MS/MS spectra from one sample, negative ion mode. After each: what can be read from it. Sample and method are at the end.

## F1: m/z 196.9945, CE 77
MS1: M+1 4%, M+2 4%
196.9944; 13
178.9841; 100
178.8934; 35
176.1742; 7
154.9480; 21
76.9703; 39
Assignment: Likely inorganic or metal-containing ion. (p = 0.80). RT 976 s.

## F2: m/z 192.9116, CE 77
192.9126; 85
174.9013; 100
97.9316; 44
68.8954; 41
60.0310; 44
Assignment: Likely inorganic or metal-containing ion. (p = 0.65). RT 971 s.

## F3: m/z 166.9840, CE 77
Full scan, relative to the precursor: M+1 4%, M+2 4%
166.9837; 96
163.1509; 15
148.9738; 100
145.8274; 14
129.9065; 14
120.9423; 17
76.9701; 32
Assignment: Likely inorganic or metal-containing ion. (p = 0.80). RT 974 s.

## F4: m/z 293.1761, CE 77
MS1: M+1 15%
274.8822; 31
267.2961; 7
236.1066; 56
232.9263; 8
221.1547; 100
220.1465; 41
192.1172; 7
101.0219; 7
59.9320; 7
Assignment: Ranked ion formulas (unconfirmed): C17H25O4- 0.86. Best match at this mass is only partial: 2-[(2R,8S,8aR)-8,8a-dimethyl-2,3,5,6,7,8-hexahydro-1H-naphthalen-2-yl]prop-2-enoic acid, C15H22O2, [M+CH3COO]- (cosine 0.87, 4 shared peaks). RT 972 s.

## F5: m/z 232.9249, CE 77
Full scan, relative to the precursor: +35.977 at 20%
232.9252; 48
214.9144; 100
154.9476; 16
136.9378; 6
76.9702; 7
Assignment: Likely inorganic or metal-containing ion. (p = 0.80). RT 976 s.

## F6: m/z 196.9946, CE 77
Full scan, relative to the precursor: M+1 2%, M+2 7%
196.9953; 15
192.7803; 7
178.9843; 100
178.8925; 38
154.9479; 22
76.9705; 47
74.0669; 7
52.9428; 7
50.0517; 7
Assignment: Likely inorganic or metal-containing ion. (p = 0.80). RT 973 s.

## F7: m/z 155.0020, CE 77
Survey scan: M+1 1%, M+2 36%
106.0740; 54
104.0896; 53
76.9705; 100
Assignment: Best ion formula, uncertain: C3H7O5S-. RT 977 s.

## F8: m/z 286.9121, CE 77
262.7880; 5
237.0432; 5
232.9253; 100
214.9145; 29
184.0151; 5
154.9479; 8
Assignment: Likely inorganic or metal-containing ion. A better scan would help confirm this. (p = 0.78). RT 972 s.

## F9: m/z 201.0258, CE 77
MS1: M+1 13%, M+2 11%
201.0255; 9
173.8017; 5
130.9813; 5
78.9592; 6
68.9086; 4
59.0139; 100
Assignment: Ranked ion formulas (unconfirmed): C5H13O4S2- 0.14. RT 974 s.

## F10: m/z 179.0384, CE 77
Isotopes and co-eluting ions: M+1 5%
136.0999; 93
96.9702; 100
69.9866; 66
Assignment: Best ion formula, uncertain: C6H11O4S-. A better scan would help confirm this. Some main peaks are unassigned, so the spectrum may be mixed. RT 971 s.

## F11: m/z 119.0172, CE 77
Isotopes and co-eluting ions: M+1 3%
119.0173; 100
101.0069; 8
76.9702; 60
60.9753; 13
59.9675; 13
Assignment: Best ion formula, uncertain: C4H7O2S-. Likely class: Sulfonyls. (p = 0.51). RT 973 s.
Annotated peaks: m/z 119.0173 C4H7O2S- (precursor); m/z 101.0069 C4H5OS- (H2O lost); m/z 76.9702 CHO2S- (C3H6 lost); m/z 60.9753 CHOS- (C3H6O lost)

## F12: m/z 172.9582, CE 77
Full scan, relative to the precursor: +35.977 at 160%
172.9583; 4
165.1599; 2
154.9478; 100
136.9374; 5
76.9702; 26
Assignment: Best ion formula, uncertain: C2H5O5S2-. A better scan would help confirm this. (p = 0.88). RT 972 s.
Annotated peaks: m/z 172.9583 C2H5O5S2- (precursor); m/z 154.9478 C2H3O4S2- (H2O lost); m/z 136.9374 C2HO3S2- (2 H2O lost); m/z 76.9702 CHO2S- (CH4O3S lost)

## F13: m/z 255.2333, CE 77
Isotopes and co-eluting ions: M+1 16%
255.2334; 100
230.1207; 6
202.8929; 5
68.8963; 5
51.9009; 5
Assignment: Ion formula C16H31O2-; adduct and structure open. RT 973 s.

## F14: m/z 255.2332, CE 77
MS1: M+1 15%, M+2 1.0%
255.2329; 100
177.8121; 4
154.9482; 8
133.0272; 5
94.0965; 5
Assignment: Ion formula C16H31O2-; adduct and structure open. RT 976 s.

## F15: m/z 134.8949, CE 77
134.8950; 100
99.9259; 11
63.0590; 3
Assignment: Likely inorganic or metal-containing ion. A better scan would help confirm this. (p = 0.78). RT 973 s.

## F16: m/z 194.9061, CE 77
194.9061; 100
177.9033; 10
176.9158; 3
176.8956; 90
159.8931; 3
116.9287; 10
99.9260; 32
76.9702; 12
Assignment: Likely inorganic or metal-containing ion. (p = 0.80). RT 976 s.

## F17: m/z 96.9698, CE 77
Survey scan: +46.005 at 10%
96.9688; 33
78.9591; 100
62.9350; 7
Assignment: Ion formula CH2ClO3-; adduct and structure open. A better scan would help confirm this. (p = 0.92). RT 971 s.
Chance of each structure for CH3ClO3 [M-H]-: chloromethanetriol, OC(O)(O)Cl: 0.22; none of these: 0.78
Annotated peaks: m/z 96.9688 CH2ClO3- (precursor); m/z 78.9591 CClO2- (H2O lost)

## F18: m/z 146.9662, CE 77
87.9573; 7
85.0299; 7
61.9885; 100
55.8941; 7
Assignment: Likely inorganic or metal-containing ion. A better scan would help confirm this. (p = 0.78). RT 975 s.

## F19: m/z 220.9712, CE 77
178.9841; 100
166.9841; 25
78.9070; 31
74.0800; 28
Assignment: Likely inorganic or metal-containing ion. (p = 0.65). RT 971 s.

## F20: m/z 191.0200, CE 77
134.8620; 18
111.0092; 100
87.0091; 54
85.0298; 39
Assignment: [M-H]- of C6H8O7; best candidate, uncertain: Citric acid, O=C(O)CC(O)(CC(=O)O)C(=O)O. Likely class: Carboxylic acids and derivatives. (p = 0.53). RT 973 s.
Chance of each structure for C6H8O7 [M-H]-: Citric acid, O=C(O)CC(O)(CC(=O)O)C(=O)O: 0.53; none of these: 0.47
Annotated peaks: m/z 111.0092 C5H3O3- (CH4O4 lost); m/z 87.0091 C3H3O3- (C3H4O4 lost); m/z 85.0298 C4H5O2- (C2H2O5 lost)

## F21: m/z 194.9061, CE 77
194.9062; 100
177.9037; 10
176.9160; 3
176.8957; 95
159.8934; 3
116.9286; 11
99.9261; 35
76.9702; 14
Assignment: Likely inorganic or metal-containing ion. (p = 0.80). RT 973 s.

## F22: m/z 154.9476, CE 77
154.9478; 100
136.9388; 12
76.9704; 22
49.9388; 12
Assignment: Best ion formula, uncertain: C2H3O4S2-. A better scan would help confirm this. The spectrum may be mixed. RT 972 s.

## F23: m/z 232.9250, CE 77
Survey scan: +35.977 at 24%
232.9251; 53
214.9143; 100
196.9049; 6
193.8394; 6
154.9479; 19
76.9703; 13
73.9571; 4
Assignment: Likely inorganic or metal-containing ion. (p = 0.80). RT 973 s.

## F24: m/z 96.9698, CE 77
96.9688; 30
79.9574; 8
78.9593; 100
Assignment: Ion formula CH2ClO3-; adduct and structure open. A better scan would help confirm this. (p = 0.90). RT 975 s.
Chance of each structure for CH3ClO3 [M-H]-: chloromethanetriol, OC(O)(O)Cl: 0.23; none of these: 0.77
Annotated peaks: m/z 96.9688 CH2ClO3- (precursor); m/z 78.9593 CClO2- (H2O lost)

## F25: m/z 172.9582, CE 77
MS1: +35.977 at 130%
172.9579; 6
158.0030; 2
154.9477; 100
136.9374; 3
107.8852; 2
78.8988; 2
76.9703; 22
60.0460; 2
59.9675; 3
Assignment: Best ion formula, uncertain: C2H5O5S2-. A better scan would help confirm this. (p = 0.88). RT 976 s.
Annotated peaks: m/z 172.9579 C2H5O5S2- (precursor); m/z 154.9477 C2H3O4S2- (H2O lost); m/z 76.9703 CHO2S- (CH4O3S lost)

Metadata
Sample origin: Escherichia coli
Instrument: Thermo Orbitrap Exploris 240
Strain: clinical isolate
Treatment: untreated growth control
Material: bacterial cell pellet
Time: 2 h
Title: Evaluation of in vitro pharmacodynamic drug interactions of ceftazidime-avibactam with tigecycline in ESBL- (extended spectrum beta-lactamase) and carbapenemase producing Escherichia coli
